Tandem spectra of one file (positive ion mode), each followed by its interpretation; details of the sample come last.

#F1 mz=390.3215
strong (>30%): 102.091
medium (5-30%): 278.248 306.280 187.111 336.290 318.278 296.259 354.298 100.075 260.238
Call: Ion C21H44NO5+, likely [M+H]+ of C21H43NO5; structure open. Estimated probability 0.80. Observed at 613 s.
Peak formulas, by exact mass: 100.075 C5H10NO+; 102.091 C5H12NO+; 187.111 C13H15O+; 318.278 C21H36NO+ (H8O4 lost); 354.298 C21H40NO3+ (2 H2O lost)

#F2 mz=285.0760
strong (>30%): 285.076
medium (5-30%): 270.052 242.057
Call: Composition C16H13O5+; not identified further. Observed at 620 s.

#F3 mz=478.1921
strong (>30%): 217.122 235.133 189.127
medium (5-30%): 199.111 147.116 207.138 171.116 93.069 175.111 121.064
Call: Best ion formula, uncertain: C20H32NO12+. Estimated probability 0.73. Observed at 638 s.
Peak formulas, by exact mass: 93.069 C7H9+; 121.064 C8H9O+; 147.116 C11H15+; 171.116 C13H15+; 175.111 C12H15O+; 189.127 C13H17O+; 199.111 C14H15O+; 207.138 C13H19O2+; 217.122 C14H17O2+; 235.133 C14H19O3+

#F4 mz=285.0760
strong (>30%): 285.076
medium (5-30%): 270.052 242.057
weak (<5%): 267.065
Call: Tentatively Acacetin, COc1ccc(-c2cc(=O)c3c(O)cc(O)cc3o2)cc1 or a related isomer (C16H12O5, [M+H]+). Estimated probability 0.54. Observed at 579 s.
Peak formulas, by exact mass: 242.057 C14H10O4+•; 270.052 C15H10O5+•; 285.076 C16H13O5+ precursor
Structure candidates for C16H12O5 [M+H]+, most likely first: Acacetin, COc1ccc(-c2cc(=O)c3c(O)cc(O)cc3o2)cc1 (0.21); Genkwanin, COc1cc(O)c2c(=O)cc(-c3ccc(O)cc3)oc2c1 (0.08); not listed (0.71)

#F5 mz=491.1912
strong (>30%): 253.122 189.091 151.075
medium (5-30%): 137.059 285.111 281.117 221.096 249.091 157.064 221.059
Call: Best ion formula, uncertain: C25H31O10+. Estimated probability 0.78. Observed at 572 s.
Peak formulas, by exact mass: 137.059 C8H9O2+; 151.075 C9H11O2+; 157.064 C11H9O+; 189.091 C12H13O2+; 221.059 C15H9O2+; 221.096 C16H13O+; 249.091 C17H13O2+; 253.122 C17H17O2+; 281.117 C18H17O3+; 285.111 C17H17O4+

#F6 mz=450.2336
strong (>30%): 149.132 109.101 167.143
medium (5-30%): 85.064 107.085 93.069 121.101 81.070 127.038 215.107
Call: Ion C20H36NO10+, likely [M+NH4]+ of C20H32O10; structure open. This scan alone may not settle the call. Estimated probability 0.90. Observed at 640 s.
Peak formulas, by exact mass: 81.070 C6H9+; 85.064 C5H9O+; 93.069 C7H9+; 107.085 C8H11+; 109.101 C8H13+; 121.101 C9H13+; 127.038 C6H7O3+; 149.132 C11H17+; 167.143 C11H19O+

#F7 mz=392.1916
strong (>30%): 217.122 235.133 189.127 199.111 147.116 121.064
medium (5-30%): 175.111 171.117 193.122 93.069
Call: Likely CC(CC=CCC(C)C(CC(=O)O)OC(=O)CC(=O)O)C(O)CC(=O)O or a close isomer (C17H26O9, [M+NH4]+). Estimated probability 0.73. Observed at 619 s.
Peak formulas, by exact mass: 93.069 C7H9+; 121.064 C8H9O+; 147.116 C11H15+; 171.117 C13H15+; 175.111 C12H15O+; 189.127 C13H17O+; 193.122 C12H17O2+; 199.111 C14H15O+; 217.122 C14H17O2+; 235.133 C14H19O3+
Structure candidates for C17H26O9 [M+NH4]+, most likely first: CC(CC=CCC(C)C(CC(=O)O)OC(=O)CC(=O)O)C(O)CC(=O)O (0.73); not listed (0.27)

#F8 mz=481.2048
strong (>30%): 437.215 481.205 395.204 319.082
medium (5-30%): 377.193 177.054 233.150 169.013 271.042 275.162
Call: Ion C22H34NaO10+, likely [M+Na]+ of C22H34O10; structure open. Observed at 616 s.

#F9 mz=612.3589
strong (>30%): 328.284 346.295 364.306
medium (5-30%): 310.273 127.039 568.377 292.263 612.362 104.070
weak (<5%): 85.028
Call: Ion C28H54NO13+, likely [M+H]+ of C28H53NO13; structure open. Observed at 591 s.

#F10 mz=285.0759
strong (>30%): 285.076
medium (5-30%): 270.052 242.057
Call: Ion C16H13O5+, likely [M+H]+ of C16H12O5; structure open. Estimated probability 0.88. Observed at 633 s.
Peak formulas, by exact mass: 242.057 C14H10O4+•; 270.052 C15H10O5+•; 285.076 C16H13O5+ precursor
Structure candidates, most likely first: 2-(3-hydroxy-4-methoxyphenyl)chromenylium-5,7-diol, COc1ccc(-c2ccc3c(O)cc(O)cc3[o+]2)cc1O as [M]+ (0.14); Obtusifolin, COc1c(O)c(C)cc2c1C(=O)c1c(O)cccc1C2=O as [M+H]+ (0.08); not listed (0.78)

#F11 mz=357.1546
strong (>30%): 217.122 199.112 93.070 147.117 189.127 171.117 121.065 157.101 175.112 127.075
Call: Ion C17H25O8+, likely [M+H]+ of C17H24O8; structure open. Estimated probability 0.81. Observed at 632 s.
Peak formulas, by exact mass: 93.070 C7H9+; 121.065 C8H9O+; 127.075 C7H11O2+; 147.117 C11H15+; 157.101 C12H13+; 171.117 C13H15+; 175.112 C12H15O+; 189.127 C13H17O+; 199.112 C14H15O+; 217.122 C14H17O2+

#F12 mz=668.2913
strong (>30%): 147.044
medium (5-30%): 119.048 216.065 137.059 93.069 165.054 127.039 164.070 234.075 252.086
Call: Ion C32H46NO14+, likely [M+H]+ of C32H45NO14; structure open. Estimated probability 0.79. Observed at 598 s.
Peak formulas, by exact mass: 93.069 C7H9+; 119.048 C8H7O+; 127.039 C6H7O3+; 137.059 C8H9O2+; 147.044 C9H7O2+; 164.070 C9H10NO2+; 165.054 C9H9O3+; 216.065 C12H10NO3+; 234.075 C12H12NO4+; 252.086 C12H14NO5+

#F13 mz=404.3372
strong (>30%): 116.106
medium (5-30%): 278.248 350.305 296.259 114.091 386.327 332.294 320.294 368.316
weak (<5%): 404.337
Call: Ion C22H46NO5+, likely [M+H]+ of C22H45NO5; structure open. Estimated probability 0.79. Observed at 628 s.
Peak formulas, by exact mass: 114.091 C6H12NO+; 116.106 C6H14NO+; 320.294 C21H38NO+ (CH8O4 lost); 332.294 C22H38NO+ (H8O4 lost); 350.305 C22H40NO2+ (3 H2O lost); 404.337 C22H46NO5+ precursor

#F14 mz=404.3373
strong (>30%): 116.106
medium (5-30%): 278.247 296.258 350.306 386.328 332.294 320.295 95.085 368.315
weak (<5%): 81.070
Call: Ion C22H46NO5+, likely [M+H]+ of C22H45NO5; structure open. Estimated probability 0.80. Observed at 620 s.
Peak formulas, by exact mass: 81.070 C6H9+; 95.085 C7H11+; 116.106 C6H14NO+; 332.294 C22H38NO+ (H8O4 lost); 368.315 C22H42NO3+ (2 H2O lost)

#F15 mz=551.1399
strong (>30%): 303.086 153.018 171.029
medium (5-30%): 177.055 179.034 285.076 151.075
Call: Ion C25H27O14+, likely [M+H]+ of C25H26O14; structure open. Estimated probability 0.99. Observed at 629 s.
Peak formulas, by exact mass: 151.075 C9H11O2+; 153.018 C7H5O4+; 171.029 C7H7O5+; 177.055 C10H9O3+; 179.034 C9H7O4+
Structure candidates for C25H26O14 [M+H]+, most likely first: COc1ccc(C2CC(=O)c3c(O)cc(OC4OC(COC(=O)CC(=O)O)C(O)C(O)C4O)cc3O2)cc1O (in silico) (0.19); not listed (0.81)

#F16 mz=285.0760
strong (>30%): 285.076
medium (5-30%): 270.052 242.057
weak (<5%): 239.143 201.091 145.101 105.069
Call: Tentatively Acacetin, COc1ccc(-c2cc(=O)c3c(O)cc(O)cc3o2)cc1 or a related isomer (C16H12O5, [M+H]+). Estimated probability 0.52. Observed at 638 s.
Peak formulas, by exact mass: 105.069 C8H9+; 242.057 C14H10O4+•; 270.052 C15H10O5+•; 285.076 C16H13O5+ precursor
Structure candidates for C16H12O5 [M+H]+, most likely first: Acacetin, COc1ccc(-c2cc(=O)c3c(O)cc(O)cc3o2)cc1 (0.20); Genkwanin, COc1cc(O)c2c(=O)cc(-c3ccc(O)cc3)oc2c1 (0.08); not listed (0.72)

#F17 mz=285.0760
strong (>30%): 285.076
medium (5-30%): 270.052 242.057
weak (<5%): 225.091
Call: Tentatively Acacetin, COc1ccc(-c2cc(=O)c3c(O)cc(O)cc3o2)cc1 or a related isomer (C16H12O5, [M+H]+). Estimated probability 0.53. Observed at 582 s.
Peak formulas, by exact mass: 242.057 C14H10O4+•; 270.052 C15H10O5+•; 285.076 C16H13O5+ precursor
Structure candidates for C16H12O5 [M+H]+, most likely first: Acacetin, COc1ccc(-c2cc(=O)c3c(O)cc(O)cc3o2)cc1 (0.21); Genkwanin, COc1cc(O)c2c(=O)cc(-c3ccc(O)cc3)oc2c1 (0.08); not listed (0.71)

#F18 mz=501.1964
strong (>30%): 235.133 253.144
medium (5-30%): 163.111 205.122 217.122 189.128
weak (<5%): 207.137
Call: Ion C23H33O12+, likely [M+H]+ of C23H32O12; structure open. Estimated probability 0.86. Observed at 597 s.
Peak formulas, by exact mass: 163.111 C11H15O+; 205.122 C13H17O2+; 207.137 C13H19O2+; 217.122 C14H17O2+; 235.133 C14H19O3+

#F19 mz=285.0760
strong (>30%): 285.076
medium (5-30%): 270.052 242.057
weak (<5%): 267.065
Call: Tentatively Acacetin, COc1ccc(-c2cc(=O)c3c(O)cc(O)cc3o2)cc1 or a related isomer (C16H12O5, [M+H]+). Estimated probability 0.54. Observed at 616 s.
Peak formulas, by exact mass: 242.057 C14H10O4+•; 267.065 C16H11O4+ (H2O lost); 270.052 C15H10O5+•; 285.076 C16H13O5+ precursor
Structure candidates for C16H12O5 [M+H]+, most likely first: Acacetin, COc1ccc(-c2cc(=O)c3c(O)cc(O)cc3o2)cc1 (0.21); Genkwanin, COc1cc(O)c2c(=O)cc(-c3ccc(O)cc3)oc2c1 (0.08); not listed (0.71)

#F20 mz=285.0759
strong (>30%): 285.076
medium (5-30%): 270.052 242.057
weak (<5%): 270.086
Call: Tentatively Acacetin, COc1ccc(-c2cc(=O)c3c(O)cc(O)cc3o2)cc1 or a related isomer (C16H12O5, [M+H]+). Estimated probability 0.53. Observed at 598 s.
Peak formulas, by exact mass: 242.057 C14H10O4+•; 270.052 C15H10O5+•; 285.076 C16H13O5+ precursor
Structure candidates for C16H12O5 [M+H]+, most likely first: Acacetin, COc1ccc(-c2cc(=O)c3c(O)cc(O)cc3o2)cc1 (0.21); Genkwanin, COc1cc(O)c2c(=O)cc(-c3ccc(O)cc3)oc2c1 (0.08); not listed (0.71)

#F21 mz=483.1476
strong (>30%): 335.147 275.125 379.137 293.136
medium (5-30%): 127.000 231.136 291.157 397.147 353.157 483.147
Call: Ion C20H28NaO12+, likely [M+Na]+ of C20H28O12; structure open. Observed at 635 s.

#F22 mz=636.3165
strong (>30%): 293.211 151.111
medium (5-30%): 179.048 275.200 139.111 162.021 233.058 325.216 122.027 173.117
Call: Ion C28H50N3O11S+, likely [M+H]+ of C28H49N3O11S; structure open. Estimated probability 0.84. Observed at 624 s.
Peak formulas, by exact mass: 122.027 C3H8NO2S+; 139.111 C9H15O+; 151.111 C10H15O+; 162.021 C5H8NO3S+; 173.117 C9H17O3+; 275.200 C18H27O2+; 325.216 C17H31N3OS+•

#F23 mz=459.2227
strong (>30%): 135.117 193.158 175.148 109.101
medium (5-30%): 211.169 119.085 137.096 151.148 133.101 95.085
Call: Tentatively CC1=CC(=O)CC(C)(C)C1CCC(C)OC1OC(COC(=O)CC(=O)O)C(O)C(O)C1O or a related isomer (C22H34O10, [M+H]+). Estimated probability 0.69. Observed at 617 s.
Peak formulas, by exact mass: 95.085 C7H11+; 109.101 C8H13+; 119.085 C9H11+; 133.101 C10H13+; 135.117 C10H15+; 137.096 C9H13O+; 151.148 C11H19+; 175.148 C13H19+; 193.158 C13H21O+; 211.169 C13H23O2+
Structure candidates for C22H34O10 [M+H]+, most likely first: CC1=CC(=O)CC(C)(C)C1CCC(C)OC1OC(COC(=O)CC(=O)O)C(O)C(O)C1O (0.69); not listed (0.31)

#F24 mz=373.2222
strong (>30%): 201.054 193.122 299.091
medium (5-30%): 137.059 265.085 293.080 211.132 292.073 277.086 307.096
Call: Ion C19H33O7+, likely [M+H]+ of C19H32O7; structure open. This scan alone may not settle the call. Estimated probability 0.77. Observed at 576 s.
Peak formulas, by exact mass: 137.059 C8H9O2+; 193.122 C12H17O2+; 201.054 C12H9O3+; 211.132 C12H19O3+

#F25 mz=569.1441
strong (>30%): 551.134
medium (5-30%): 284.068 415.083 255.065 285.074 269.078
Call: Ion C32H25O10+, likely [M+H]+ of C32H24O10; structure open. Observed at 630 s.

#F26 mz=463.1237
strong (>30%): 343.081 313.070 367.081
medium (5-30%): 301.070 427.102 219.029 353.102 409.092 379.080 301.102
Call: Composition C22H23O11+; not identified further. Estimated probability 1.00. Observed at 563 s.
Peak formulas, by exact mass: 219.029 C11H7O5+; 301.070 C16H13O6+; 313.070 C17H13O6+; 353.102 C20H17O6+; 379.080 C21H15O7+ (CH8O4 lost); 427.102 C22H19O9+ (2 H2O lost)

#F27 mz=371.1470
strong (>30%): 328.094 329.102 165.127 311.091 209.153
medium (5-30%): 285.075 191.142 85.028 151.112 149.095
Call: Low-mass fragments fit 165.127 C11H17O+, 151.112 C10H15O+, 149.095 C10H13O+, 85.028 C4H5O2+. Observed at 569 s.

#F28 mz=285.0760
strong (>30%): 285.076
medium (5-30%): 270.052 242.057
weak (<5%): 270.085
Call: Tentatively Acacetin, COc1ccc(-c2cc(=O)c3c(O)cc(O)cc3o2)cc1 or a related isomer (C16H12O5, [M+H]+). Estimated probability 0.53. Observed at 612 s.
Peak formulas, by exact mass: 242.057 C14H10O4+•; 270.052 C15H10O5+•; 285.076 C16H13O5+ precursor
Structure candidates for C16H12O5 [M+H]+, most likely first: Acacetin, COc1ccc(-c2cc(=O)c3c(O)cc(O)cc3o2)cc1 (0.21); Genkwanin, COc1cc(O)c2c(=O)cc(-c3ccc(O)cc3)oc2c1 (0.08); not listed (0.71)

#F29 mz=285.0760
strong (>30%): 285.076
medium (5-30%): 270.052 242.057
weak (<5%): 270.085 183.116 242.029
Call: Tentatively Acacetin, COc1ccc(-c2cc(=O)c3c(O)cc(O)cc3o2)cc1 or a related isomer (C16H12O5, [M+H]+). Estimated probability 0.53. Observed at 642 s.
Peak formulas, by exact mass: 242.057 C14H10O4+•; 270.052 C15H10O5+•; 285.076 C16H13O5+ precursor
Structure candidates for C16H12O5 [M+H]+, most likely first: Acacetin, COc1ccc(-c2cc(=O)c3c(O)cc(O)cc3o2)cc1 (0.21); Genkwanin, COc1cc(O)c2c(=O)cc(-c3ccc(O)cc3)oc2c1 (0.08); not listed (0.71)

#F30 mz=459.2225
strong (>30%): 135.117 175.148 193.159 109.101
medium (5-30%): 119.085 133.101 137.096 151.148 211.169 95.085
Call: Tentatively CC1=CC(=O)CC(C)(C)C1CCC(C)OC1OC(COC(=O)CC(=O)O)C(O)C(O)C1O or a related isomer (C22H34O10, [M+H]+). Estimated probability 0.69. Observed at 613 s.
Peak formulas, by exact mass: 95.085 C7H11+; 109.101 C8H13+; 119.085 C9H11+; 133.101 C10H13+; 135.117 C10H15+; 137.096 C9H13O+; 151.148 C11H19+; 175.148 C13H19+; 193.159 C13H21O+; 211.169 C13H23O2+
Structure candidates for C22H34O10 [M+H]+, most likely first: CC1=CC(=O)CC(C)(C)C1CCC(C)OC1OC(COC(=O)CC(=O)O)C(O)C(O)C1O (0.69); not listed (0.31)

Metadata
Sample origin: Sorghum bicolor
Mass spectrometer: Orbitrap Fusion
Preparation in this study: Roots ground under dry ice, methanol-chloroform-water extraction, polar phase concentrated 5x; Acquity HSS T3 UPLC, water/acetonitrile with formic acid, Orbitrap Fusion, positive ESI, data-dependent HCD MS2.
Strain: accession PI29
Method: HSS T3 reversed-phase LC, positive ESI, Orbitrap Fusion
Material: root
Dataset: Sorghum Root Metabolomics
Keywords: Sorghum, root, plant
Accession: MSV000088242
